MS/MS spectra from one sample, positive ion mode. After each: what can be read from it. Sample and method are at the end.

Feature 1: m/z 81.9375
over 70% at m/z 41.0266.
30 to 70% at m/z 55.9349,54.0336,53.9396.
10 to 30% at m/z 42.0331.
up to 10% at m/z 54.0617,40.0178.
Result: No annotation.

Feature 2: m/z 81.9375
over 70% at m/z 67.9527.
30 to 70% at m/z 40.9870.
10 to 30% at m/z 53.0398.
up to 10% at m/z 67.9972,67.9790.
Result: Reads as inorganic or metal-containing ion. Estimated probability 0.80.

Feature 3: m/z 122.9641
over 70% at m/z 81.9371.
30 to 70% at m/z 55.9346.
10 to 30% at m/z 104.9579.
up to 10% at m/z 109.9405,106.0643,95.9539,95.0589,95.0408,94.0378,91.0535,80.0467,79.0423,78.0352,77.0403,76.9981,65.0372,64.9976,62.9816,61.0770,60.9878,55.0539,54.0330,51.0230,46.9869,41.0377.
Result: Reads as inorganic or metal-containing ion. Estimated probability 0.80.

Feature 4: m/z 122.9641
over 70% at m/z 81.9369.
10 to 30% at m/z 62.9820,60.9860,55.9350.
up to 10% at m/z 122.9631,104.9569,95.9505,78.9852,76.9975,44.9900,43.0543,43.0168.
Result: Reads as inorganic or metal-containing ion. Estimated probability 0.80.

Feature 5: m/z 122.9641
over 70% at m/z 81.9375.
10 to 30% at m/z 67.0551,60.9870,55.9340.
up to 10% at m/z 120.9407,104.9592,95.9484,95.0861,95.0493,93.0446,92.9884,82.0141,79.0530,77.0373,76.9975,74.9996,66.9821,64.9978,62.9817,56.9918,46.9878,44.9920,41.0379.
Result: Reads as inorganic or metal-containing ion. Estimated probability 0.80.

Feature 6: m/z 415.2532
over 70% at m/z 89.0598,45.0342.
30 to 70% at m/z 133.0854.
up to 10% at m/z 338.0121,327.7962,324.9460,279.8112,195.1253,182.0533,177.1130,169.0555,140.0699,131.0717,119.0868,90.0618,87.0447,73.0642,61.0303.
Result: [M+H]+ of C18H38O10, probably Nonaethylene glycol, OCCOCCOCCOCCOCCOCCOCCOCCOCCO. Estimated probability 0.72.
Assigned peaks: 45.0342 = C2H5O+; 87.0447 = C4H7O2+; 89.0598 = C4H9O2+ (piece *CCOCCO); 133.0854 = C6H13O3+ (piece *CCOCCOCCO)
Ranked candidates for C18H38O10 [M+H]+: Nonaethylene glycol, OCCOCCOCCOCCOCCOCCOCCOCCOCCO, p=0.72; something else, p=0.28

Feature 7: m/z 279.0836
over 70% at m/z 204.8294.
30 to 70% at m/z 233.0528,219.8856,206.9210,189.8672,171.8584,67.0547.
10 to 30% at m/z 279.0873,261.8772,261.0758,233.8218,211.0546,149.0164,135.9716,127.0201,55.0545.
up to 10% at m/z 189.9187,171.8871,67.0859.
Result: Low-mass fragments fit 67.0547 C5H7+, 55.0545 C4H7+.

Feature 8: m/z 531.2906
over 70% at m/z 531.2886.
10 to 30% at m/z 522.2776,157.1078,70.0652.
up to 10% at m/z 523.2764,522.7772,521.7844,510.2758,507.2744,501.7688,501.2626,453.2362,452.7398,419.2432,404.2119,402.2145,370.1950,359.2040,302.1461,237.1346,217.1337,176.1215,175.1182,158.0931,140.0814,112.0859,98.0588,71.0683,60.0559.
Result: Low-mass fragments fit 112.0859 C5H10N3+, 70.0652 C4H8N+.

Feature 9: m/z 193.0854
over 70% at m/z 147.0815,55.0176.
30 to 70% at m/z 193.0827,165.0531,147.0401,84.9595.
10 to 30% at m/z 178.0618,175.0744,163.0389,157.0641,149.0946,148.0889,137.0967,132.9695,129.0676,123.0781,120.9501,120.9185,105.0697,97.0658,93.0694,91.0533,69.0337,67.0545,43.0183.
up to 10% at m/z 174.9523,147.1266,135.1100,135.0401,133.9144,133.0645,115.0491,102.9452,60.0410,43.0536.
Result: Mass differences fit H2O to 175.0744, C2H4 to 165.0531, 2 H2O to 157.0641, CO2 to 149.0946. Low-mass fragments fit 137.0967 C9H13O+, 105.0697 C8H9+, 93.0694 C7H9+, 91.0533 C7H7+, 69.0337 C4H5O+, 67.0545 C5H7+, 55.0176 C3H3O+, 43.0536 C3H7+, 43.0183 C2H3O+.

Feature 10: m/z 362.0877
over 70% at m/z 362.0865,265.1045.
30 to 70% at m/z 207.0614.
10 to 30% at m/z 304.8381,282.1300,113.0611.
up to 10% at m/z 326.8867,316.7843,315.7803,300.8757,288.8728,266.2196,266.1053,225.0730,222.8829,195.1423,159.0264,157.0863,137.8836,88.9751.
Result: Mass differences fit SO3 to 282.1300. Low-mass fragments fit 157.0863 C8H13O3+. Ranked ion formulas (unconfirmed): C12H21NNaO8S+, score 0.25. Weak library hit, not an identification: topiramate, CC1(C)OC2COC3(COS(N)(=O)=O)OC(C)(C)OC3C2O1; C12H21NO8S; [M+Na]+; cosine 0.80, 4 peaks.

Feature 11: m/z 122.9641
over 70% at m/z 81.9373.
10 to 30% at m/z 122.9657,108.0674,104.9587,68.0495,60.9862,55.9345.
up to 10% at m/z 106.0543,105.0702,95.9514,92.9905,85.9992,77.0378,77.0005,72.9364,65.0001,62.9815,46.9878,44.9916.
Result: Reads as inorganic or metal-containing ion. Estimated probability 0.80.

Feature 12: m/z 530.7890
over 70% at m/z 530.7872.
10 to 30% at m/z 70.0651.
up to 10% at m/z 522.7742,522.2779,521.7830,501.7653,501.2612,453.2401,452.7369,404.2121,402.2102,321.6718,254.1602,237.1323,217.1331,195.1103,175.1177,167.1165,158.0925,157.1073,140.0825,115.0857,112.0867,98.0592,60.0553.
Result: Low-mass fragments fit 157.1073 C6H13N4O+, 115.0857 C5H11N2O+, 70.0651 C4H8N+.

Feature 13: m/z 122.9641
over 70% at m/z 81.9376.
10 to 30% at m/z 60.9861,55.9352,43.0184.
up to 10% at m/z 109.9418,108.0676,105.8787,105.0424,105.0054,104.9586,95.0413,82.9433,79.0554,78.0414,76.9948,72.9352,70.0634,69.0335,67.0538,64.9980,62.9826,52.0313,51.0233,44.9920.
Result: Reads as inorganic or metal-containing ion. Estimated probability 0.80.

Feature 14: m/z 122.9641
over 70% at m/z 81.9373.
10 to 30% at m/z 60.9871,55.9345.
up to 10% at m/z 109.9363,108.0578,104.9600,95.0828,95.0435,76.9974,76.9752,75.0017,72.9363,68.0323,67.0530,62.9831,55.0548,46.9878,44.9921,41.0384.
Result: Reads as inorganic or metal-containing ion. Estimated probability 0.80.

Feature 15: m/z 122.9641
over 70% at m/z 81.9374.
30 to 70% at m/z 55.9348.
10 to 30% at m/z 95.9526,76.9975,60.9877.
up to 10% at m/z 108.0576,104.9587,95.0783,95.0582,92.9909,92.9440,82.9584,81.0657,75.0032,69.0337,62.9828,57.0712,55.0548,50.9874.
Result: Reads as inorganic or metal-containing ion. Estimated probability 0.80.

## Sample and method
Sample origin: Homo sapiens
MS platform: 6545 Q-TOF LC/MS
Study: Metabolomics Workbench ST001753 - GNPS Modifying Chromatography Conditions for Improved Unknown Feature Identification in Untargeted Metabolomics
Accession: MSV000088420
